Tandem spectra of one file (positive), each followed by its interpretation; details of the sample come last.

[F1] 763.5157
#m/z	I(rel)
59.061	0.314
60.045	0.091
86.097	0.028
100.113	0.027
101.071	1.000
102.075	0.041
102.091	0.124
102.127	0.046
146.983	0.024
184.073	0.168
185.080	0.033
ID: Fragments with one fitting formula: 101.071 C4H9N2O+, 60.045 C2H6NO+, 59.061 C2H7N2+. Eluted at 7.3 min.

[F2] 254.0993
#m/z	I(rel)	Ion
69.070	0.052	C5H9+
86.061	0.033
87.044	0.550	C4H7O2+
88.048	0.041
101.060	0.034
172.097	1.000	C8H14NO3+
173.100	0.114
186.115	0.041
194.079	0.063	C8H13NNaO3+
212.241	0.042
254.099	0.145	C10H17NNaO5+ (precursor)
ID: [M+Na]+ of C10H17NO5; best candidate, uncertain: 2-[acetyl(2-acetyloxyethyl)amino]ethyl acetate, CC(=O)OCCN(CCOC(C)=O)C(C)=O. Estimated probability 0.65. Eluted at 7.5 min.
Ranked candidates for C10H17NO5 [M+Na]+: 2-[acetyl(2-acetyloxyethyl)amino]ethyl acetate, CC(=O)OCCN(CCOC(C)=O)C(C)=O 0.65; not listed 0.35

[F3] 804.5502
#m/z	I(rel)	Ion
57.070	0.060	C4H9+
67.055	0.051	C5H7+
69.070	0.029
71.073	0.040
71.086	0.046	C5H11+
79.054	0.031
81.070	0.075	C6H9+
83.086	0.032
85.101	0.033
86.096	0.640	C5H12N+
87.100	0.027
91.054	0.049	C7H7+
93.070	0.030
95.085	0.086	C7H11+
105.070	0.026
109.101	0.040
119.086	0.038
125.000	0.033
133.101	0.024
146.982	1.000	C2H5NaO4P+
147.985	0.021
184.073	0.520
313.273	0.049	C19H37O3+
599.505	0.023
621.484	0.231
622.487	0.115
623.497	0.028
745.478	0.062	C41H71NaO8P+
746.481	0.032
804.549	0.032	C44H80NNaO8P+ (precursor)
ID: C44H80NNaO8P+; most likely C44H80NO8P as [M+Na]+. No structure assigned. Class: Glycerophospholipids. Estimated probability 0.76. Eluted at 7.3 min.

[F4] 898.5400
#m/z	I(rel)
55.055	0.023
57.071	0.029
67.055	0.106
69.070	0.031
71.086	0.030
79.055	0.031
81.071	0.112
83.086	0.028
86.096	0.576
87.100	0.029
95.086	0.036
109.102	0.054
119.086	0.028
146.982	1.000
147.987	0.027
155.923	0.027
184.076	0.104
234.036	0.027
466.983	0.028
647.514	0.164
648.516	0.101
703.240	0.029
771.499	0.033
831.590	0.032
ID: Fragments with one fitting formula: 109.102 C8H13+, 86.096 C5H12N+, 81.071 C6H9+, 67.055 C5H7+. Eluted at 7.3 min.

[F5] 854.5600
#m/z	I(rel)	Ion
57.071	0.021
67.055	0.032
71.073	0.025
81.070	0.037
83.086	0.026
86.096	0.509	C5H12N+
91.055	0.033
93.070	0.035
95.086	0.038
146.982	0.556	C2H5NaO4P+
184.073	1.000
185.079	0.032
198.022	0.021
259.905	0.023
671.512	0.091
672.514	0.026
ID: Tentative composition C48H82NNaO8P+. Class: Glycerophospholipids. Estimated probability 0.64. Eluted at 7.3 min.

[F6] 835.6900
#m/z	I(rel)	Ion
57.071	0.022
67.055	0.027
71.074	0.029
81.071	0.031
86.096	0.747	C5H12N+
87.044	0.268	C4H7O2+
87.100	0.034
97.102	0.027
111.099	0.024
125.001	0.032
146.982	0.541
154.808	0.027
172.097	0.414	C8H14NO3+
173.082	0.038
173.103	0.099
184.073	1.000	C5H15NO4P+
185.078	0.081
322.048	0.026
329.406	0.025
652.612	0.109
654.625	0.100
776.601	0.052
ID: C46H96N2O8P+; most likely C46H92NO8P as [M+NH4]+. No structure assigned. Class: Glycerophospholipids. Estimated probability 0.76. Eluted at 7.2 min.

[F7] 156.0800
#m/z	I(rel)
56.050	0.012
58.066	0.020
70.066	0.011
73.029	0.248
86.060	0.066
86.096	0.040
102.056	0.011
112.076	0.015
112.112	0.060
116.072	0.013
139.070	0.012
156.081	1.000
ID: Not annotated. Eluted at 7.4 min.

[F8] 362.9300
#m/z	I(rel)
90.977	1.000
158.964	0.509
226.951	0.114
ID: Probably not a sample metabolite as such: salt cluster ion, C2H9O10SNa6+. Estimated probability 0.97. Eluted at 7.3 min.

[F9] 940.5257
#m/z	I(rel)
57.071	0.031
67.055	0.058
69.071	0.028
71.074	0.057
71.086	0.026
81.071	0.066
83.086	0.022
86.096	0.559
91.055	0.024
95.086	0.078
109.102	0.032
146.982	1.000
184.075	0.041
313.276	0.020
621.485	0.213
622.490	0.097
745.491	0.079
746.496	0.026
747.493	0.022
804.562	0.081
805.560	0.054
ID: Fragments with one fitting formula: 95.086 C7H11+, 86.096 C5H12N+, 81.071 C6H9+, 67.055 C5H7+. Eluted at 7.5 min.

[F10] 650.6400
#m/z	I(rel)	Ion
82.066	0.042	C5H8N+
98.108	0.024
128.156	0.028
149.137	0.028
184.075	0.047
252.272	0.102
264.242	0.059
264.268	1.000	C18H34N+
265.272	0.260
282.283	0.129
ID: Tentative composition C42H84NO3+. This scan alone may not settle the call. Estimated probability 0.63. Eluted at 7.4 min.

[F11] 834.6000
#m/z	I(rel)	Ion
60.081	0.020
86.096	0.371	C5H12N+
125.001	0.045
146.982	0.396	C2H5NaO4P+
184.073	1.000
185.079	0.065
652.610	0.061
ID: Tentative composition C46H86NNaO8P+. Class: Glycerophospholipids. Estimated probability 0.63. Eluted at 7.4 min.

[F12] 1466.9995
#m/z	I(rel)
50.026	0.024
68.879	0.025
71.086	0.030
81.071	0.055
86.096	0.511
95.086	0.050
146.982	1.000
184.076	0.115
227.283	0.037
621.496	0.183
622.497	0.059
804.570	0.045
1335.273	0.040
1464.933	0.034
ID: Fragments with one fitting formula: 95.086 C7H11+, 86.096 C5H12N+, 81.071 C6H9+. Eluted at 7.3 min.

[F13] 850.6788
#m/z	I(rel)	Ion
57.071	0.026
71.086	0.027
86.096	0.337	C5H12N+
95.086	0.046	C7H11+
125.001	0.043
146.982	0.480	C2H5NaO4P+
184.073	1.000
185.078	0.031
598.496	0.024
599.494	0.021
782.571	0.020
ID: Tentative composition C47H94N3NaO6P+. Another ion of the same compound would help confirm this. Estimated probability 0.80. Eluted at 7.5 min.

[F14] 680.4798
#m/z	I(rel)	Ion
57.070	0.199	C4H9+
147.117	0.021
327.078	0.134	C18H16O4P+
328.081	0.029
383.141	0.373	C22H24O4P+
384.144	0.097
439.203	0.635	C26H32O4P+
440.206	0.193
441.210	0.021
495.266	1.000	C30H40O4P+
496.269	0.373
497.272	0.048
551.329	0.478	C34H48O4P+
552.332	0.205
553.338	0.020
607.391	0.436	C38H56O4P+
608.394	0.226
609.399	0.033
663.453	0.230	C42H64O4P+
664.457	0.139
665.458	0.027
ID: Likely Tris(2,4-di-tert-butylphenyl)phosphate, CC(C)(C)c1ccc(OP(=O)(Oc2ccc(C(C)(C)C)cc2C(C)(C)C)Oc2ccc(C(C)(C)C)cc2C(C)(C)C)c(C(C)(C)C)c1 (C42H63O4P, [M+NH4]+). Estimated probability 0.86. Eluted at 7.3 min.
Ranked candidates for C42H63O4P [M+NH4]+: Tris(2,4-di-tert-butylphenyl)phosphate, CC(C)(C)c1ccc(OP(=O)(Oc2ccc(C(C)(C)C)cc2C(C)(C)C)Oc2ccc(C(C)(C)C)cc2C(C)(C)C)c(C(C)(C)C)c1 0.86; not listed 0.14

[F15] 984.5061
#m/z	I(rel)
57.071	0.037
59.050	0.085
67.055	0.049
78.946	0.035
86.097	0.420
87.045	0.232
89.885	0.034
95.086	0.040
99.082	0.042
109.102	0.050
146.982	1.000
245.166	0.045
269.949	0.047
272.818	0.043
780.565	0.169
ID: Fragments with one fitting formula: 87.045 C4H7O2+, 86.097 C5H12N+, 59.050 C3H7O+. Commonly read as 86.097 (leucine or isoleucine immonium), though other structures fit. Eluted at 7.2 min.

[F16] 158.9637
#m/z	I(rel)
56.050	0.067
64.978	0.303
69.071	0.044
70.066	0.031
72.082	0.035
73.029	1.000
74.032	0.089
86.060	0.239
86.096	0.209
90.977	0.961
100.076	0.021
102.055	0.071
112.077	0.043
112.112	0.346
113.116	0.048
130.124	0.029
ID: Unassigned. Eluted at 7.6 min.

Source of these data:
Species: Homo sapiens
Mass spectrometer: Q Exactive
Preparation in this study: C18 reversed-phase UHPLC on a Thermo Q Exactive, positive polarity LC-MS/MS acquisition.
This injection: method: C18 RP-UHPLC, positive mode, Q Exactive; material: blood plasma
Title: ONR HumanStudy
